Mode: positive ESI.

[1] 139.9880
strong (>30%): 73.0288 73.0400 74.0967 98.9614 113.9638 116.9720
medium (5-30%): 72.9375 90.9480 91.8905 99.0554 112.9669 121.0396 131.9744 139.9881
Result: Reads as inorganic or metal-containing ion. A better scan would help confirm this. tR 388 s.

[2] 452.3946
strong (>30%): 89.0598 133.0860 239.1492 [C10H23O6+]
medium (5-30%): 57.0704 [C4H9+] 71.0860 [C5H11+] 90.0631 149.0233 151.0966 [C6H15O4+]
weak (<5%): 78.9724 163.8199 177.1115 195.1224 [C8H19O5+] 240.1515 304.0236
Result: Likely CCCCCCCCCCCCCCOCCOCCOCCOCCOCCO or a close isomer (C24H50O6, [M+NH4]+). tR 393 s.
Possible structures for C24H50O6 [M+NH4]+ (probability): CCCCCCCCCCCCCCOCCOCCOCCOCCOCCO, p=0.73; something else, p=0.27

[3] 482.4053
strong (>30%): 89.0598 133.0860 283.1746 [C12H27O7+ (loss of C13H29N)]
medium (5-30%): 91.8915 134.0894 177.1124 185.0375 195.1225 [C8H19O5+] 224.0636 225.0603 284.1791 334.0934 372.7431 474.8773
Result: Likely formula C25H52O7 ([M+NH4]+, ion C25H56NO7+). Likely class: Organooxygen compounds. A better scan would help confirm this. tR 395 s.
Possible structures for C25H52O7 [M+NH4]+ (probability): CCCCCCCCCCCCCOCCOCCOCCOCCOCCOCCO, p=0.22; CCCCCCCCCCCC(C)OCCOCCOCCOCCOCCOCCO (in silico), p=0.06; something else, p=0.72

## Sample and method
Acquired on: Q Exactive
Sample: run type: blank; method: solvent blank
Keywords: Human milk, Breastmilk
